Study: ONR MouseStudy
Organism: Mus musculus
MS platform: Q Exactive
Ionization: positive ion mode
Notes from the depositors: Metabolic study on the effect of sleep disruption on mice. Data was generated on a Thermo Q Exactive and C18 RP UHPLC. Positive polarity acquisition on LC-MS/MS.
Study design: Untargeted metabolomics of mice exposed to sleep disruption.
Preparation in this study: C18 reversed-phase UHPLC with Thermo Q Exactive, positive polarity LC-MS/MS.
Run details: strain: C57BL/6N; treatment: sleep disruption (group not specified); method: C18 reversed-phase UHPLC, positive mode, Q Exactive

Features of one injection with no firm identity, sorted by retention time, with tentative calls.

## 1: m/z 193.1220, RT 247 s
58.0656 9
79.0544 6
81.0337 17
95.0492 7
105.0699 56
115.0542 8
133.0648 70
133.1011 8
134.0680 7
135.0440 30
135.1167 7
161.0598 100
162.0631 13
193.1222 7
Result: The ion is C12H17O2+.
Peak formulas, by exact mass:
  79.0544 = C6H7+
  81.0337 = C5H5O+
  95.0492 = C6H7O+ (C6H10O lost)
  105.0699 = C8H9+ (C4H8O2 lost)
  115.0542 = C9H7+ (C3H10O2 lost)
  133.0648 = C9H9O+ (C3H8O lost)
  133.1011 = C10H13+ (C2H4O2 lost)
  135.0440 = C8H7O2+ (C4H10 lost)
  135.1167 = C10H15+ (C2H2O2 lost)
  193.1222 = precursor

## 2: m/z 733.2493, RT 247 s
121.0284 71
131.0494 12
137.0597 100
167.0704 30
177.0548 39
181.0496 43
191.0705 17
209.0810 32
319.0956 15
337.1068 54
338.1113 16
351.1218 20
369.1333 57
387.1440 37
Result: Candidate ion formulas, none certain: C27H45N2O21+ (100% of fragment height); C39H41O14+ (96% of fragment height). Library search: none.

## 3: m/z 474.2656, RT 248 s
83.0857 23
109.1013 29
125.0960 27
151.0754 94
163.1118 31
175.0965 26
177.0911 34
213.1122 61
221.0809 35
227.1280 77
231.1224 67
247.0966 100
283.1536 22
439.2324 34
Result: Fragments with one fitting formula: 109.1013 C8H13+, 83.0857 C6H11+. No confident formula. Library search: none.

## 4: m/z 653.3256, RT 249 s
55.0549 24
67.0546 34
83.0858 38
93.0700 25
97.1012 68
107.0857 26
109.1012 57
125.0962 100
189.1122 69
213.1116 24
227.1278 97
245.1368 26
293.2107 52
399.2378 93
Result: Fragments with one fitting formula: 109.1012 C8H13+, 107.0857 C8H11+, 97.1012 C7H13+, 93.0700 C7H9+, 83.0858 C6H11+, 67.0546 C5H7+, 55.0549 C4H7+. Candidate ion formulas, none certain: C35H50NaO10+ (100% of fragment height). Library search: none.

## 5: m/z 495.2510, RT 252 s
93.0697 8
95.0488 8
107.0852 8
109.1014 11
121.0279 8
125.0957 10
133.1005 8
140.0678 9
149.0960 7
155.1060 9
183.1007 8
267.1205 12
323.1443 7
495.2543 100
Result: Fragments with one fitting formula: 133.1005 C10H13+, 109.1014 C8H13+, 107.0852 C8H11+, 93.0697 C7H9+. Candidate ion formulas, none certain: C25H39N2O6S+ (95% of fragment height). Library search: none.

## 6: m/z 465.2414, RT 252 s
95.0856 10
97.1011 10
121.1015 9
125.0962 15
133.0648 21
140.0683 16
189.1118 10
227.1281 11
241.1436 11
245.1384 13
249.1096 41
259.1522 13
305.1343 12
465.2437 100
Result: Fragments with one fitting formula: 121.1015 C9H13+, 97.1011 C7H13+, 95.0856 C7H11+. No confident formula. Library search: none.

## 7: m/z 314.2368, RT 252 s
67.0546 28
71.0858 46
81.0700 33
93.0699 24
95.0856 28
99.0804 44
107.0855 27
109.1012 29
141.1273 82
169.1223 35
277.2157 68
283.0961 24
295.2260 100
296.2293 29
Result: Fragments with one fitting formula: 109.1012 C8H13+, 107.0855 C8H11+, 95.0856 C7H11+, 93.0699 C7H9+, 81.0700 C6H9+, 71.0858 C5H11+, 67.0546 C5H7+. No confident formula. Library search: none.

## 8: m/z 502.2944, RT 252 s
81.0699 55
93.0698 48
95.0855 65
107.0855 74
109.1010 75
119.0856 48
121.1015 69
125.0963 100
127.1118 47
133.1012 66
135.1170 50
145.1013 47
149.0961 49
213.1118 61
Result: Candidate ion formulas, none certain: C32H40NO4+ (100% of fragment height). Assuming C32H40NO4+: peaks explained: 213.1118 C11H17O4+, 149.0961 C10H13O+, 145.1013 C11H13+, 135.1170 C10H15+, 133.1012 C10H13+, 127.1118 C8H15O+, 125.0963 C8H13O+, 121.1015 C9H13+, 119.0856 C9H11+, 109.1010 C8H13+, 107.0855 C8H11+, 95.0855 C7H11+, 93.0698 C7H9+, 81.0699 C6H9+. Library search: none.

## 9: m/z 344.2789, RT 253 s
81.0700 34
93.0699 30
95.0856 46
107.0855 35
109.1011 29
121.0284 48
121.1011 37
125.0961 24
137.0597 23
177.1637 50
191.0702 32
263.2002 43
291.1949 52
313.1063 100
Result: Ion C19H38NO4+, likely [M+NH4]+ of C19H34O4; structure open.
Peak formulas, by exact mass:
  81.0700 = C6H9+
  93.0699 = C7H9+
  95.0856 = C7H11+
  107.0855 = C8H11+
  109.1011 = C8H13+
  121.0284 = C7H5O2+
  121.1011 = C9H13+
  125.0961 = C8H13O+
  177.1637 = C13H21+
  263.2002 = C17H27O2+ (C2H11NO2 lost)

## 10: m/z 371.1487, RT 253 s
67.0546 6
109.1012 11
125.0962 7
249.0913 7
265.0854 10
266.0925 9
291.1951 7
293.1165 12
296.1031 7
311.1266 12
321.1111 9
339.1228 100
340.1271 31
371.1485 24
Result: Ion C21H23O6+, likely [M+H]+ of C21H22O6; structure open.
Peak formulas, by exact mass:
  67.0546 = C5H7+
  109.1012 = C8H13+
  125.0962 = C8H13O+
  249.0913 = C17H13O2+
  265.0854 = C17H13O3+
  293.1165 = C19H17O3+ (C2H6O3 lost)
  311.1266 = C19H19O4+ (C2H4O2 lost)
  321.1111 = C20H17O4+ (CH6O2 lost)
  339.1228 = C20H19O5+ (CH4O lost)
  371.1485 = precursor

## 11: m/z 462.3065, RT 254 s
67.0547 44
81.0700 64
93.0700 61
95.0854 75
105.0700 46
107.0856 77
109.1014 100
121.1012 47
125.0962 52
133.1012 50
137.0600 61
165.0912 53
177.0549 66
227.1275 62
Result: Best ion formula, uncertain: C23H44NO8+. The call may need more than this one scan.
Peak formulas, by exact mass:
  67.0547 = C5H7+
  81.0700 = C6H9+
  93.0700 = C7H9+
  95.0854 = C7H11+
  105.0700 = C8H9+
  107.0856 = C8H11+
  109.1014 = C8H13+
  121.1012 = C9H13+
  125.0962 = C8H13O+
  133.1012 = C10H13+
  165.0912 = C10H13O2+
  177.0549 = C10H9O3+
  227.1275 = C12H19O4+

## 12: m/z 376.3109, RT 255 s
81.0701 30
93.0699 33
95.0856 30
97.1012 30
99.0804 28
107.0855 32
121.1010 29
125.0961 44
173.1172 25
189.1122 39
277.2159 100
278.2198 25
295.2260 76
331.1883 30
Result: Fragments with one fitting formula: 121.1010 C9H13+, 107.0855 C8H11+, 97.1012 C7H13+, 95.0856 C7H11+, 93.0699 C7H9+, 81.0701 C6H9+. No confident formula. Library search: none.

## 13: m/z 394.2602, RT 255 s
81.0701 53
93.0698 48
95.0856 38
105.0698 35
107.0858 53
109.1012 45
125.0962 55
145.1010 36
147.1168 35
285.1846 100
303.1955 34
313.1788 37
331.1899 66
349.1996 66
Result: Best ion formula, uncertain: C22H36NO5+. A better scan would help confirm this.
Peak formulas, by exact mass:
  81.0701 = C6H9+
  93.0698 = C7H9+
  95.0856 = C7H11+
  105.0698 = C8H9+
  107.0858 = C8H11+
  109.1012 = C8H13+
  125.0962 = C8H13O+
  145.1010 = C11H13+
  147.1168 = C11H15+
  285.1846 = C19H25O2+
  303.1955 = C19H27O3+ (C3H9NO2 lost)
  313.1788 = C20H25O3+ (C2H11NO2 lost)
  331.1899 = C20H27O4+ (C2H9NO lost)
  349.1996 = C20H29O5+ (C2H7N lost)

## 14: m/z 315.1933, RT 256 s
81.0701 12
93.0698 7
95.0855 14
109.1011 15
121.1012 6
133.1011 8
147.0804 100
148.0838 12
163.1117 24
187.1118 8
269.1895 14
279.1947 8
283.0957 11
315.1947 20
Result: [M+H]+ of C20H26O3; a weak lead is CC(C)c1ccc2c(c1)C(=O)CC1C(C)(C(=O)O)CCCC21C or something close to it.
Peak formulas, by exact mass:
  81.0701 = C6H9+
  93.0698 = C7H9+
  95.0855 = C7H11+
  109.1011 = C8H13+
  121.1012 = C9H13+
  133.1011 = C10H13+
  147.0804 = C10H11O+
  163.1117 = C11H15O+
  187.1118 = C13H15O+
  269.1895 = C19H25O+ (CH2O2 lost)
  315.1947 = precursor
Possible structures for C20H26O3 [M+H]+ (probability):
  CC(C)c1ccc2c(c1)C(=O)CC1C(C)(C(=O)O)CCCC21C, p=0.20
  CC(C)c1ccc2c(c1)C(=O)CC1C(C)(OC=O)CCCC21C, p=0.07
  12-Oxograndiflorenic acid, C=C1CC23CCC4C(C)(C(=O)O)CCCC4(C)C2=CC(=O)C1C3, p=0.05
  none of these, p=0.68

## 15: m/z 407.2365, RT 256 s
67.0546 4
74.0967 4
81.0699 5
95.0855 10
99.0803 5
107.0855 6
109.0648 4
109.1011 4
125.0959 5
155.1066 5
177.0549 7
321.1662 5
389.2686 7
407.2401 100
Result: Fragments with one fitting formula: 109.1011 C8H13+, 107.0855 C8H11+, 95.0855 C7H11+, 81.0699 C6H9+, 74.0967 C4H12N+, 67.0546 C5H7+. No confident formula. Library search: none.

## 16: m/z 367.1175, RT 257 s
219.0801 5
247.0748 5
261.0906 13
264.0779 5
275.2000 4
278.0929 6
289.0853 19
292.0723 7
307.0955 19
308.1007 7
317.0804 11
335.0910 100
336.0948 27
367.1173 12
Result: Ion C21H19O6+, likely [M+H]+ of C21H18O6; structure open.
Peak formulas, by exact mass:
  219.0801 = C16H11O+
  247.0748 = C17H11O2+
  261.0906 = C18H13O2+
  289.0853 = C19H13O3+ (C2H6O3 lost)
  307.0955 = C19H15O4+ (C2H4O2 lost)
  317.0804 = C20H13O4+ (CH6O2 lost)
  335.0910 = C20H15O5+ (CH4O lost)
  367.1173 = precursor

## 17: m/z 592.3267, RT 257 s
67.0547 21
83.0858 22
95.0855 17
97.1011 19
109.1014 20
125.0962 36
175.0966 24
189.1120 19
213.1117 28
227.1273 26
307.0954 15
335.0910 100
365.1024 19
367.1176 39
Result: Best ion formula, uncertain: C30H51NNaO7S+. This ion alone may not settle the call.
Peak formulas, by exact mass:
  67.0547 = C5H7+
  83.0858 = C6H11+
  95.0855 = C7H11+
  97.1011 = C7H13+
  109.1014 = C8H13+
  125.0962 = C8H13O+
  175.0966 = C8H15O4+
  189.1120 = C9H17O4+
  213.1117 = C11H17O4+
  227.1273 = C12H19O4+
  335.0910 = C15H20NaO5S+
  365.1024 = C16H22NaO6S+
  367.1176 = C16H24NaO6S+

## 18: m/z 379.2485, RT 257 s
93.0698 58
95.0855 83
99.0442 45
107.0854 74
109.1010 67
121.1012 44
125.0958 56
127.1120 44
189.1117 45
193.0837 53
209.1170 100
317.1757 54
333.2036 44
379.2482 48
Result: Best ion formula, uncertain: C22H35O5+. A better scan would help confirm this.
Peak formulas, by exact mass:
  93.0698 = C7H9+
  95.0855 = C7H11+
  99.0442 = C5H7O2+
  107.0854 = C8H11+
  109.1010 = C8H13+
  121.1012 = C9H13+
  125.0958 = C8H13O+
  127.1120 = C8H15O+
  189.1117 = C9H17O4+
  209.1170 = C12H17O3+
  317.1757 = C19H25O4+ (C3H10O lost)
  379.2482 = precursor

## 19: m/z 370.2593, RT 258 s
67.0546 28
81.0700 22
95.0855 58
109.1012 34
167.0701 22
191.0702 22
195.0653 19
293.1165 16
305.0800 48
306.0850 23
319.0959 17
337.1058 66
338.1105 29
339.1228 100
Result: Fragments with one fitting formula: 109.1012 C8H13+, 95.0855 C7H11+, 81.0700 C6H9+, 67.0546 C5H7+. No confident formula. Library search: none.

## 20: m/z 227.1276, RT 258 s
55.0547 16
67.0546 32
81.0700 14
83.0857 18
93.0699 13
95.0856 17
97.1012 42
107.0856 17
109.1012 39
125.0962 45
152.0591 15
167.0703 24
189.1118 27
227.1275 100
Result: Mass differences fit C5H8O4 to 95.0856, C6H10O4 to 81.0700. Fragments with one fitting formula: 109.1012 C8H13+, 107.0856 C8H11+, 97.1012 C7H13+, 95.0856 C7H11+, 93.0699 C7H9+, 83.0857 C6H11+, 81.0700 C6H9+, 67.0546 C5H7+, 55.0547 C4H7+. No confident formula. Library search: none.

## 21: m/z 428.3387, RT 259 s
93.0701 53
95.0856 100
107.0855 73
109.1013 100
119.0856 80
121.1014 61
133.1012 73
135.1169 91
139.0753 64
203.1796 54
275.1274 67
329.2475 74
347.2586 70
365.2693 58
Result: Fragments with one fitting formula: 135.1169 C10H15+, 133.1012 C10H13+, 121.1014 C9H13+, 119.0856 C9H11+, 109.1013 C8H13+, 107.0855 C8H11+, 95.0856 C7H11+, 93.0701 C7H9+. Candidate ion formulas, none certain: C24H46NO5+ (95% of fragment height). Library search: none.

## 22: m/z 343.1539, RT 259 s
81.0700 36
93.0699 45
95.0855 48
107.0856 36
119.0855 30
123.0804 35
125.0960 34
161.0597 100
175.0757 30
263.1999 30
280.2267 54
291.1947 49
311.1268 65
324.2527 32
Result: Best ion formula, uncertain: C20H23O5+.
Peak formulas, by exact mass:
  81.0700 = C6H9+
  93.0699 = C7H9+
  95.0855 = C7H11+
  107.0856 = C8H11+
  119.0855 = C9H11+
  123.0804 = C8H11O+
  125.0960 = C8H13O+
  161.0597 = C10H9O2+
  175.0757 = C11H11O2+
  311.1268 = C19H19O4+ (CH4O lost)

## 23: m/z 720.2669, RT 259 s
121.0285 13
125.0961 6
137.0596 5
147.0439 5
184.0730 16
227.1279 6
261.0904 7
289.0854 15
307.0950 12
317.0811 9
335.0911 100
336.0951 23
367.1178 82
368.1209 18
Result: Candidate ion formulas, none certain: C38H42NO13+ (100% of fragment height); C31H46NO18+ (100% of fragment height). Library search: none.

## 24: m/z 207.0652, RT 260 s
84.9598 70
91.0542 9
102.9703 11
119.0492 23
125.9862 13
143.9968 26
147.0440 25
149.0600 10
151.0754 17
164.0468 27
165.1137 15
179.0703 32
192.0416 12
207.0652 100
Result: Best ion formula, uncertain: C11H11O4+.
Peak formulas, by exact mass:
  91.0542 = C7H7+
  119.0492 = C8H7O+ (C3H4O3 lost)
  147.0440 = C9H7O2+ (C2H4O2 lost)
  149.0600 = C9H9O2+ (C2H2O2 lost)
  151.0754 = C9H11O2+ (C2O2 lost)
  164.0468 = C9H8O3+•
  179.0703 = C10H11O3+ (CO lost)
  192.0416 = C10H8O4+•
  207.0652 = precursor

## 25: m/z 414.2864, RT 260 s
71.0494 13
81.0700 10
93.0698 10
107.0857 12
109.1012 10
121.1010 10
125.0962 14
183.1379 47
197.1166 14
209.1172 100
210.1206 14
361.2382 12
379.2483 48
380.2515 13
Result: Mass differences fit H2O + NH3 to 379.2483. Fragments with one fitting formula: 121.1010 C9H13+, 109.1012 C8H13+, 107.0857 C8H11+, 93.0698 C7H9+, 81.0700 C6H9+, 71.0494 C4H7O+. Candidate ion formulas, none certain: C22H40NO6+ (87% of fragment height). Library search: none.

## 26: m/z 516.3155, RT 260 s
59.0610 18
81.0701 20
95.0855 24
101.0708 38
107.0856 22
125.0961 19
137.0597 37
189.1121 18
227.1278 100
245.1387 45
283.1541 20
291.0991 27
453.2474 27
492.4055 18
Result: [M+NH4]+ of C26H42O9; best candidate, uncertain: Pseudomonic acid D, CC(=CC(=O)OCCCCC=CCCC(=O)O)CC1OCC(CC2OC2C(C)C(C)O)C(O)C1O.
Peak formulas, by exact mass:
  81.0701 = C6H9+
  95.0855 = C7H11+
  107.0856 = C8H11+
  125.0961 = C8H13O+
  189.1121 = C9H17O4+
  227.1278 = C12H19O4+
  245.1387 = C12H21O5+
  283.1541 = C15H23O5+
  453.2474 = C24H37O8+ (C2H9NO lost)
Possible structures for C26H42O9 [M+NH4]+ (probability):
  Pseudomonic acid D, CC(=CC(=O)OCCCCC=CCCC(=O)O)CC1OCC(CC2OC2C(C)C(C)O)C(O)C1O, p=0.52
  none of these, p=0.48

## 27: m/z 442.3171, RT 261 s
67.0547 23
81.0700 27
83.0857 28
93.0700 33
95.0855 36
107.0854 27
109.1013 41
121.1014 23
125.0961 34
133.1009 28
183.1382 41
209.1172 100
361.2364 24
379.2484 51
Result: The ion is C24H44NO6+. A better scan would help confirm this.
Peak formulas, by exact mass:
  67.0547 = C5H7+
  81.0700 = C6H9+
  83.0857 = C6H11+
  93.0700 = C7H9+
  95.0855 = C7H11+
  107.0854 = C8H11+
  109.1013 = C8H13+
  121.1014 = C9H13+
  125.0961 = C8H13O+
  133.1009 = C10H13+
  183.1382 = C11H19O2+
  209.1172 = C12H17O3+
  361.2364 = C22H33O4+ (C2H11NO2 lost)
  379.2484 = C22H35O5+ (C2H9NO lost)

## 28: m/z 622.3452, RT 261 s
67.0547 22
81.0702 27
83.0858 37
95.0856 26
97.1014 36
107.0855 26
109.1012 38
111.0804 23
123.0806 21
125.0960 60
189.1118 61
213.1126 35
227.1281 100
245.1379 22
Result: Fragments with one fitting formula: 123.0806 C8H11O+, 109.1012 C8H13+, 107.0855 C8H11+, 97.1014 C7H13+, 95.0856 C7H11+, 83.0858 C6H11+, 81.0702 C6H9+, 67.0547 C5H7+. Candidate ion formulas, none certain: C29H52NO13+ (97% of fragment height). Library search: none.

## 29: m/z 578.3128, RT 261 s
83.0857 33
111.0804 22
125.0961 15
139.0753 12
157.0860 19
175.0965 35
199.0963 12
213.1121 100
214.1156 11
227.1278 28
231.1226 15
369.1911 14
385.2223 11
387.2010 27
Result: Best ion formula, uncertain: C27H48NO12+.
Peak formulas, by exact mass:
  83.0857 = C6H11+
  111.0804 = C7H11O+
  125.0961 = C8H13O+
  139.0753 = C8H11O2+
  157.0860 = C8H13O3+
  175.0965 = C8H15O4+
  199.0963 = C10H15O4+
  213.1121 = C11H17O4+
  227.1278 = C12H19O4+
  231.1226 = C11H19O5+
  369.1911 = C19H29O7+
  385.2223 = C20H33O7+
  387.2010 = C19H31O8+
